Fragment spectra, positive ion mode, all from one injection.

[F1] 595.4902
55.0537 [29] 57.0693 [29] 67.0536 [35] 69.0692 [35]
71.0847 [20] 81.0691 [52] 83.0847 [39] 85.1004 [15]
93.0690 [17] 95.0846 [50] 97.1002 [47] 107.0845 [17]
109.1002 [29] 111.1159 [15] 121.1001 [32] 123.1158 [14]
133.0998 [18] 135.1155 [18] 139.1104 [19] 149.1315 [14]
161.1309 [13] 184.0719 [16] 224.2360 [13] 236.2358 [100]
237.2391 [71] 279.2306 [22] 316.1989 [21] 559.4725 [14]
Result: Best ion formula, uncertain: C36H67O6+. This scan alone may not settle the call. It comes off at 861 s.
Peak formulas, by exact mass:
  279.2306 C18H31O2+
  184.0719 C9H12O4+•
  161.1309 C12H17+
  149.1315 C11H17+
  139.1104 C9H15O+
  135.1155 C10H15+
  133.0998 C10H13+
  123.1158 C9H15+
  121.1001 C9H13+
  111.1159 C8H15+
  109.1002 C8H13+
  107.0845 C8H11+
  97.1002 C7H13+
  95.0846 C7H11+
  93.0690 C7H9+
  85.1004 C6H13+
  83.0847 C6H11+
  81.0691 C6H9+
  71.0847 C5H11+
  69.0692 C5H9+
  67.0536 C5H7+
  57.0693 C4H9+
  55.0537 C4H7+

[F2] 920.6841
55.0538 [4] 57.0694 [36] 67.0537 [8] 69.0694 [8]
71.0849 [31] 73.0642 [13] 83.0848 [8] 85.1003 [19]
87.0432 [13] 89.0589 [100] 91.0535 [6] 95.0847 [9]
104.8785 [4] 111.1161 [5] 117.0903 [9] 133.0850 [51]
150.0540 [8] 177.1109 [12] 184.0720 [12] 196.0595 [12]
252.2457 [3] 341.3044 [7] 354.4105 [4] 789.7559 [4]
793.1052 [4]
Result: Tentatively CCCCCCCCCCCCCCCCOCCOCCOCCOCCOCCOCCOCCOCCOCCOCCOCCOCCOCCOCCOCCO or a related isomer (C46H94O16, [M+NH4]+). This scan alone may not settle the call. It comes off at 860 s.
Structure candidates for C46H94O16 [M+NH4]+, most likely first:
  CCCCCCCCCCCCCCCCOCCOCCOCCOCCOCCOCCOCCOCCOCCOCCOCCOCCOCCOCCOCCO: 69%
  none of these: 31%
Peak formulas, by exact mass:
  196.0595 C9H10NO4+
  184.0720 C9H12O4+•
  177.1109 C8H17O4+
  150.0540 C8H8NO2+
  133.0850 C6H13O3+
  117.0903 C6H13O2+
  111.1161 C8H15+
  95.0847 C7H11+
  91.0535 C7H7+
  89.0589 C4H9O2+
  87.0432 C4H7O2+
  85.1003 C6H13+
  83.0848 C6H11+
  73.0642 C4H9O+
  71.0849 C5H11+
  69.0694 C5H9+
  67.0537 C5H7+
  57.0694 C4H9+
  55.0538 C4H7+

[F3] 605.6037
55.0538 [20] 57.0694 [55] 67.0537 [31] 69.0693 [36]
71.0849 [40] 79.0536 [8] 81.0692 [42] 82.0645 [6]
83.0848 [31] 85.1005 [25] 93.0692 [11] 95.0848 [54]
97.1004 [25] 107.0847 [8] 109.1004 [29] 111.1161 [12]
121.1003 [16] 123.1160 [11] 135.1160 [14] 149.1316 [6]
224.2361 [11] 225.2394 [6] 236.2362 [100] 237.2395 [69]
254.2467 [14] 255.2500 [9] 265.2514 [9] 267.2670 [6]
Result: Best ion formula, uncertain: C40H78NO2+. The selected precursor is its M+1 isotope peak. It comes off at 877 s.

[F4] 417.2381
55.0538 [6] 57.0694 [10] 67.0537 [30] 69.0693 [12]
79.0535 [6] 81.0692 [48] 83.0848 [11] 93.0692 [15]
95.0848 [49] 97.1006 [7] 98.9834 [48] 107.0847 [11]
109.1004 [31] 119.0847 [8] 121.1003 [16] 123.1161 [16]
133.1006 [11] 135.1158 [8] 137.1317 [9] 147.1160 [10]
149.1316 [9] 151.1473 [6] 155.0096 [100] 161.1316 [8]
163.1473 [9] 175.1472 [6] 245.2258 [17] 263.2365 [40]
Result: Best ion formula, uncertain: C21H38O6P+. It comes off at 880 s.
Structure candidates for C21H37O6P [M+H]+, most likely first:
  CPA(18:2(9Z,12Z)/0:0), CCCCCC=CCC=CCCCCCCCC(=O)OCC1COP(=O)(O)O1: 26%
  none of these: 74%
Peak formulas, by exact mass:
  175.1472 C13H19+
  163.1473 C12H19+
  161.1316 C12H17+
  155.0096 C3H8O5P+
  151.1473 C11H19+
  149.1316 C11H17+
  147.1160 C11H15+
  137.1317 C10H17+
  135.1158 C10H15+
  133.1006 C10H13+
  123.1161 C9H15+
  121.1003 C9H13+
  119.0847 C9H11+
  109.1004 C8H13+
  107.0847 C8H11+
  98.9834 H4O4P+
  97.1006 C7H13+
  95.0848 C7H11+
  93.0692 C7H9+
  83.0848 C6H11+
  81.0692 C6H9+
  79.0535 C6H7+
  69.0693 C5H9+
  67.0537 C5H7+
  57.0694 C4H9+
  55.0538 C4H7+

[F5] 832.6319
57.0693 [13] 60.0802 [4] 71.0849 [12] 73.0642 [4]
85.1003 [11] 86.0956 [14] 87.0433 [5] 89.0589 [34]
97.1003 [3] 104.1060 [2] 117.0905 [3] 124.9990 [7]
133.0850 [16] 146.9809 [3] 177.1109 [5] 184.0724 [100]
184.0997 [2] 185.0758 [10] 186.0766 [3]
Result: Small ions: 133.0850 C6H13O3+, 89.0589 C4H9O2+, 87.0433 C4H7O2+, 86.0956 C5H12N+, 85.1003 C6H13+, 71.0849 C5H11+, 57.0693 C4H9+. Often a marker: 133.0850 (polyethylene glycol unit), 89.0589 (polyethylene glycol unit); isomers are possible. No formula scored well. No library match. It comes off at 862 s.

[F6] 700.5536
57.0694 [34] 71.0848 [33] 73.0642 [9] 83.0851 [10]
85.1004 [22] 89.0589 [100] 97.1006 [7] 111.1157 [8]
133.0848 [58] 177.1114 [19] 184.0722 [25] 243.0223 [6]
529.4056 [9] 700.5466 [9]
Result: Tentatively CCCCCCCCCCCCCCCCOCCOCCOCCOCCOCCOCCOCCOCCOCCOCCO or a related isomer (C36H74O11, [M+NH4]+). Likely class: Organooxygen compounds. It comes off at 866 s.
Structure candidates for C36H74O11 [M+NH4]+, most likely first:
  CCCCCCCCCCCCCCCCOCCOCCOCCOCCOCCOCCOCCOCCOCCOCCO: 40%
  none of these: 60%
Peak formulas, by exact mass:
  700.5466 C36H78NO11+ (precursor)
  184.0722 C9H12O4+•
  177.1114 C8H17O4+
  133.0848 C6H13O3+
  111.1157 C8H15+
  97.1006 C7H13+
  89.0589 C4H9O2+
  85.1004 C6H13+
  83.0851 C6H11+
  73.0642 C4H9O+
  71.0848 C5H11+
  57.0694 C4H9+

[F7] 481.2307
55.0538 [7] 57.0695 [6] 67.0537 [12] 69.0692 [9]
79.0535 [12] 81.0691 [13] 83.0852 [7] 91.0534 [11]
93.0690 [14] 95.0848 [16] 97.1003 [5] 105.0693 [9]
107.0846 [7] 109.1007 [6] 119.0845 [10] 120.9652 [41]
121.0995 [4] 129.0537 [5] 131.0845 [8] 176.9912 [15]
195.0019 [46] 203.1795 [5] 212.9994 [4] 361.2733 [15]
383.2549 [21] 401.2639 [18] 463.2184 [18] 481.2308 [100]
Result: Probably LPA 20:4, C23H39O7P, as [M+Na]+. It comes off at 876 s.
Peak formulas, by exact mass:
  481.2308 C23H39NaO7P+ (precursor)
  463.2184 C23H37NaO6P+ (H2O lost)
  401.2639 C23H38NaO4+ (HPO3 lost)
  195.0019 C3H9NaO6P+
  176.9912 C3H7NaO5P+
  131.0845 C10H11+
  129.0537 C6H9O3+
  121.0995 C9H13+
  119.0845 C9H11+
  109.1007 C8H13+
  107.0846 C8H11+
  105.0693 C8H9+
  97.1003 C7H13+
  95.0848 C7H11+
  93.0690 C7H9+
  91.0534 C7H7+
  83.0852 C6H11+
  81.0691 C6H9+
  79.0535 C6H7+
  69.0692 C5H9+
  67.0537 C5H7+
  57.0695 C4H9+
  55.0538 C4H7+

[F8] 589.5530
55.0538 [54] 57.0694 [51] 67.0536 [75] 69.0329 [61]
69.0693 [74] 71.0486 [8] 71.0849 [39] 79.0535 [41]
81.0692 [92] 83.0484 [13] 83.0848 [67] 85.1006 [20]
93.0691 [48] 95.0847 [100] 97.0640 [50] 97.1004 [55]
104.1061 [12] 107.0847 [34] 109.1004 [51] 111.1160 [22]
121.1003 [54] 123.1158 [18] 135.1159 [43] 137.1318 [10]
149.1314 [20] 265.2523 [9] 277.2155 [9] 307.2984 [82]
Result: Ion C39H73O3+, likely [M+H]+ of C39H72O3; structure open. It comes off at 871 s.
Structure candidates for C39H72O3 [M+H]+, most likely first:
  CCCCCCCCC=CCCCCCCCC(=O)CCCOC(=O)CCCCCCCC=CCCCCCCCC (in silico): 12%
  19-(hydroxymethyl)octatriaconta-9,29-diene-18,21-dione, CCCCCCCCC=CCCCCCCCC(=O)CC(CO)C(=O)CCCCCCCC=CCCCCCCCC: 7%
  CCCCCCCCC=CCCCCCCCC(=O)C(C)(CO)C(=O)CCCCCCCC=CCCCCCCCC: 6%
  none of these: 75%
Peak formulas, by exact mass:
  307.2984 C21H39O+
  149.1314 C11H17+
  137.1318 C10H17+
  135.1159 C10H15+
  123.1158 C9H15+
  121.1003 C9H13+
  111.1160 C8H15+
  109.1004 C8H13+
  107.0847 C8H11+
  97.1004 C7H13+
  97.0640 C6H9O+
  95.0847 C7H11+
  93.0691 C7H9+
  85.1006 C6H13+
  83.0848 C6H11+
  83.0484 C5H7O+
  81.0692 C6H9+
  79.0535 C6H7+
  71.0849 C5H11+
  71.0486 C4H7O+
  69.0693 C5H9+
  69.0329 C4H5O+
  67.0536 C5H7+
  57.0694 C4H9+
  55.0538 C4H7+

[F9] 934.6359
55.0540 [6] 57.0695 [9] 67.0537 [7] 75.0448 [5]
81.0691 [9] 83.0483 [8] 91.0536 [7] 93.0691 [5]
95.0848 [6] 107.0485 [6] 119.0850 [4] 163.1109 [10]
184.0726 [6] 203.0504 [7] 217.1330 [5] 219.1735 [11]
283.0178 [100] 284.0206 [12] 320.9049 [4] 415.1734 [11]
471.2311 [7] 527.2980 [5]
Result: Small ions: 163.1109 C11H15O+, 107.0485 C7H7O+, 95.0848 C7H11+, 91.0536 C7H7+, 83.0483 C5H7O+, 81.0691 C6H9+, 67.0537 C5H7+, 57.0695 C4H9+, 55.0540 C4H7+. No formula scored well. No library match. It comes off at 862 s.

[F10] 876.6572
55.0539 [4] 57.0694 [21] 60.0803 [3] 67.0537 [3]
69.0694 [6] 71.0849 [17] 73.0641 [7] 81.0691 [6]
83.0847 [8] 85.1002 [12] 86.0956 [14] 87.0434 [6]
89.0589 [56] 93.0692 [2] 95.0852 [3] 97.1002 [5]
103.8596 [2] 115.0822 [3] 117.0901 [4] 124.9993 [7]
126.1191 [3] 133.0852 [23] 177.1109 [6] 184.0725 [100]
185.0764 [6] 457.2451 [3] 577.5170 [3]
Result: Small ions: 133.0852 C6H13O3+, 97.1002 C7H13+, 89.0589 C4H9O2+, 87.0434 C4H7O2+, 86.0956 C5H12N+, 85.1002 C6H13+, 83.0847 C6H11+, 81.0691 C6H9+, 73.0641 C4H9O+, 71.0849 C5H11+, 69.0694 C5H9+, 57.0694 C4H9+. Often a marker: 133.0852 (polyethylene glycol unit), 89.0589 (polyethylene glycol unit); isomers are possible. No formula scored well. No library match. It comes off at 861 s.

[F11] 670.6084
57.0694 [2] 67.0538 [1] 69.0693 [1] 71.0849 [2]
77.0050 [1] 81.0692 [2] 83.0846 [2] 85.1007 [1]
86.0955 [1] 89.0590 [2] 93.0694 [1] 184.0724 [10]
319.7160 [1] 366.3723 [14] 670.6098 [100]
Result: Small ions: 93.0694 C7H9+, 89.0590 C4H9O2+, 86.0955 C5H12N+, 85.1007 C6H13+, 83.0846 C6H11+, 81.0692 C6H9+, 71.0849 C5H11+, 69.0693 C5H9+, 67.0538 C5H7+, 57.0694 C4H9+. Often a marker: 89.0590 (polyethylene glycol unit); isomers are possible. No formula scored well. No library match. It comes off at 877 s.

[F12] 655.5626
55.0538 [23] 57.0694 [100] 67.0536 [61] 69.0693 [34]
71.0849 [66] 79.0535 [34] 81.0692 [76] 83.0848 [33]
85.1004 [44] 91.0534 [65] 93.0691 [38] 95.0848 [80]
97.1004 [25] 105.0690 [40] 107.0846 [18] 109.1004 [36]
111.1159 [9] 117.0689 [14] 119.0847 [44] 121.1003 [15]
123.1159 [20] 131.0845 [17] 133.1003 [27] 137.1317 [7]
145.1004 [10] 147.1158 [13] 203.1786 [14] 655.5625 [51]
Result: Best ion formula, uncertain: C43H75O4+. It comes off at 861 s.
Peak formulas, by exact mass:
  655.5625 C43H75O4+ (precursor)
  203.1786 C15H23+
  147.1158 C11H15+
  145.1004 C11H13+
  137.1317 C10H17+
  133.1003 C10H13+
  131.0845 C10H11+
  123.1159 C9H15+
  121.1003 C9H13+
  119.0847 C9H11+
  117.0689 C9H9+
  111.1159 C8H15+
  109.1004 C8H13+
  107.0846 C8H11+
  105.0690 C8H9+
  97.1004 C7H13+
  95.0848 C7H11+
  93.0691 C7H9+
  91.0534 C7H7+
  85.1004 C6H13+
  83.0848 C6H11+
  81.0692 C6H9+
  79.0535 C6H7+
  71.0849 C5H11+
  69.0693 C5H9+
  67.0536 C5H7+
  57.0694 C4H9+
  55.0538 C4H7+

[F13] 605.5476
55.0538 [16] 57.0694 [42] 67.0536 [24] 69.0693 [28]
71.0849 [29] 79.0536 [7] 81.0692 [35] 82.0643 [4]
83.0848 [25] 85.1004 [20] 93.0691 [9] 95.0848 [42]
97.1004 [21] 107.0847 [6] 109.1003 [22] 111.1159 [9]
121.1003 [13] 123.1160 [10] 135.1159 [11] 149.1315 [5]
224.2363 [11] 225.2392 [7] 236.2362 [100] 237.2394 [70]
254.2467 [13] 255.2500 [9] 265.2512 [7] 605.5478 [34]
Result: Best ion formula, uncertain: C39H73O4+. Likely class: Glycerolipids. It comes off at 878 s.
Peak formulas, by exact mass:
  605.5478 C39H73O4+ (precursor)
  265.2512 C18H33O+
  149.1315 C11H17+
  135.1159 C10H15+
  123.1160 C9H15+
  121.1003 C9H13+
  111.1159 C8H15+
  109.1003 C8H13+
  107.0847 C8H11+
  97.1004 C7H13+
  95.0848 C7H11+
  93.0691 C7H9+
  85.1004 C6H13+
  83.0848 C6H11+
  81.0692 C6H9+
  79.0536 C6H7+
  71.0849 C5H11+
  69.0693 C5H9+
  67.0536 C5H7+
  57.0694 C4H9+
  55.0538 C4H7+

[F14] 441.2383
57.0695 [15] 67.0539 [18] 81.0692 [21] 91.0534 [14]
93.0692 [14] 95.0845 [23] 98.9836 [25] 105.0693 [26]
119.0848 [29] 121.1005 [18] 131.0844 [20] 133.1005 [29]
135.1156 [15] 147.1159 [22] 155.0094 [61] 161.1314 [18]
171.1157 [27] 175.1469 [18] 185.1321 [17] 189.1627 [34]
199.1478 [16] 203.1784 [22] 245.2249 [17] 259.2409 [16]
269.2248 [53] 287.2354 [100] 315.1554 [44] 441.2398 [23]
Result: Tentatively the lipid LPA 20:4 (C23H39O7P, [M+H-H2O]+). Another ion of the same compound would help confirm this. It comes off at 877 s.
Peak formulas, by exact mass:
  441.2398 C23H38O6P+ (precursor)
  287.2354 C20H31O+ (C3H7O5P lost)
  269.2248 C20H29+ (C3H9O6P lost)
  259.2409 C19H31+ (C4H7O6P lost)
  245.2249 C18H29+ (C5H9O6P lost)
  203.1784 C15H23+
  189.1627 C14H21+
  185.1321 C14H17+
  175.1469 C13H19+
  171.1157 C13H15+
  161.1314 C12H17+
  155.0094 C3H8O5P+
  147.1159 C11H15+
  135.1156 C10H15+
  133.1005 C10H13+
  131.0844 C10H11+
  121.1005 C9H13+
  119.0848 C9H11+
  105.0693 C8H9+
  98.9836 H4O4P+
  95.0845 C7H11+
  93.0692 C7H9+
  91.0534 C7H7+
  81.0692 C6H9+
  67.0539 C5H7+
  57.0695 C4H9+

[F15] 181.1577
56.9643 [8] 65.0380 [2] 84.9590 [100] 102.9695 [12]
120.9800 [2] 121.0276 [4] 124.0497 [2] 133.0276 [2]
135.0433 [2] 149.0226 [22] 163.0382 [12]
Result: Best ion formula, uncertain: C12H21O+. Another ion of the same compound would help confirm this. Much of the strong signal is not assigned to this ion. It comes off at 870 s.

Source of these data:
Sample origin: Homo sapiens
Acquired on: Orbitrap Fusion Lumos
This injection: group: suite 1 material A; material: plasma (NIST RM 8231 suite); method: C18 HSS T3, positive mode; extract: cold ethanol protein precipitation
Dataset: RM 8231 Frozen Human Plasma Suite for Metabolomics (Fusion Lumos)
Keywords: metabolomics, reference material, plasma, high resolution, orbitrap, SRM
